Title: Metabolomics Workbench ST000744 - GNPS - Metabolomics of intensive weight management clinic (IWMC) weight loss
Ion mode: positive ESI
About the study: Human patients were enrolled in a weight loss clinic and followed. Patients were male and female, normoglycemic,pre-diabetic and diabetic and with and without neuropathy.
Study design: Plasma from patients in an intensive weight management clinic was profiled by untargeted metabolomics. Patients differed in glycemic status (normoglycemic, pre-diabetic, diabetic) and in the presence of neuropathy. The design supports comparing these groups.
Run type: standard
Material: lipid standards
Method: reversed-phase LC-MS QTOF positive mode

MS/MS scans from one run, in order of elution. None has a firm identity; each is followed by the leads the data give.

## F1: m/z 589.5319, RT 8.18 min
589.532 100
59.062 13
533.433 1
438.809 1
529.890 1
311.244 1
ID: Best ion formula, uncertain: C37H69N2O3+. Another ion of the same compound would help confirm this.

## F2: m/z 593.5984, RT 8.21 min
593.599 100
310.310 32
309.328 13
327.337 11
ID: [M+H]+ of C38H76N2O2; probably CCCCCCCCCCCCCCCCCC(=O)NCCNC(=O)CCCCCCCCCCCCCCCCC or a near isomer.
Peaks:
  310.310: C20H40NO+
  327.337: C20H43N2O+
  593.599: precursor
Chance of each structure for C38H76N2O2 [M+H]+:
  CCCCCCCCCCCCCCCCCC(=O)NCCNC(=O)CCCCCCCCCCCCCCCCC 75%
  none of these 25%

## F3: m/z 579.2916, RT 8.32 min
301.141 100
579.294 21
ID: Best ion formula, uncertain: C32H44NaO8+.

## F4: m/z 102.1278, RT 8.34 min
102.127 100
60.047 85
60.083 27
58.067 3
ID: Best ion formula, uncertain: C6H16N+. Some main peaks are unassigned, so the spectrum may be mixed.

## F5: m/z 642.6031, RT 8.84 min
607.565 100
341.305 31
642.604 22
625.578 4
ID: Best ion formula, uncertain: C39H80NO5+.
Peaks:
  341.305: C21H41O3+
  607.565: C39H75O4+ loss of H2O + NH3
  642.604: precursor

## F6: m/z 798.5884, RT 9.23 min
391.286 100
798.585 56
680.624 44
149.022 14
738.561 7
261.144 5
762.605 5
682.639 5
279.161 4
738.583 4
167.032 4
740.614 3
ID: Likely formula C24H38O4 ([2M+NH4]+, ion C48H80NO8+). Another ion of the same compound would help confirm this.
Peaks:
  391.286: C27H37NO+•
  738.561: C46H76NO6+ loss of C2H4O2
  798.585: precursor

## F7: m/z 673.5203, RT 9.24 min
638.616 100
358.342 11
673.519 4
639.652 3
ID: Likely inorganic or metal-containing ion. A better scan would help confirm this.

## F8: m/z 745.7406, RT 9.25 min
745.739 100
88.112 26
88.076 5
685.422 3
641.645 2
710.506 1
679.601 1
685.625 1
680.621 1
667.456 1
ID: Low-mass fragments fit 88.112 C5H14N+, 88.076 C4H10NO+. Formula: undetermined. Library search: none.

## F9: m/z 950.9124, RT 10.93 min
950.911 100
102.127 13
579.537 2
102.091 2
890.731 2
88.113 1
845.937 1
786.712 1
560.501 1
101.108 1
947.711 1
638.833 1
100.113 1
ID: Low-mass fragments fit 102.127 C6H16N+, 102.091 C5H12NO+, 101.108 C5H13N2+. Formula: undetermined. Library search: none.

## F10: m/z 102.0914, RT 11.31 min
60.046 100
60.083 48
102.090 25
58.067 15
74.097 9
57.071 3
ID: Best ion formula, uncertain: C5H12NO+.

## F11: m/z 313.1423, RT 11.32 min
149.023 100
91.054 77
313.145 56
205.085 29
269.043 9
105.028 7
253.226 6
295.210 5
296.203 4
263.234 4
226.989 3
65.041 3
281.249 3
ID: Candidate ion formulas, none certain: C19H21O4+ (score 0.55, explains 48%). Top candidate: [M+H]+ of C19H20O4. Assuming C19H21O4+: assigned ions: 205.085 C12H13O3+, 149.023 C8H5O3+, 91.054 C7H7+. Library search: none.

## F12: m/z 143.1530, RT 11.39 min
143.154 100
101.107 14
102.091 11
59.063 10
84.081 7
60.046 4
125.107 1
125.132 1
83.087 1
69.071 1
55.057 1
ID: Likely formula C8H18N2 ([M+H]+, ion C8H19N2+).

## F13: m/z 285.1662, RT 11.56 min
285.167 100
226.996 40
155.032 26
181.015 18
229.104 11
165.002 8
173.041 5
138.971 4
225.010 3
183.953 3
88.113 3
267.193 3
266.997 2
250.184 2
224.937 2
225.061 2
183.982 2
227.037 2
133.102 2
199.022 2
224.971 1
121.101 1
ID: Losses from the precursor: C4H8 to 229.104. Low-mass fragments fit 88.113 C5H14N+. Formula: undetermined. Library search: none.

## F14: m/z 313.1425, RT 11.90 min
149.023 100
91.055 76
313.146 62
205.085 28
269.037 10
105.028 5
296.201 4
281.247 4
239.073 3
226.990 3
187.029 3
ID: Candidate ion formulas, none certain: C19H21O4+ (score 0.86, explains 53%). Top candidate: [M+H]+ of C19H20O4. Assuming C19H21O4+: fragment formulas: 205.085 C12H13O3+, 149.023 C8H5O3+, 91.055 C7H7+. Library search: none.

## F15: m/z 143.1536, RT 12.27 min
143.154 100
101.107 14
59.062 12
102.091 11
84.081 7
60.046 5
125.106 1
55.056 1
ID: Likely formula C8H18N2 ([M+H]+, ion C8H19N2+).
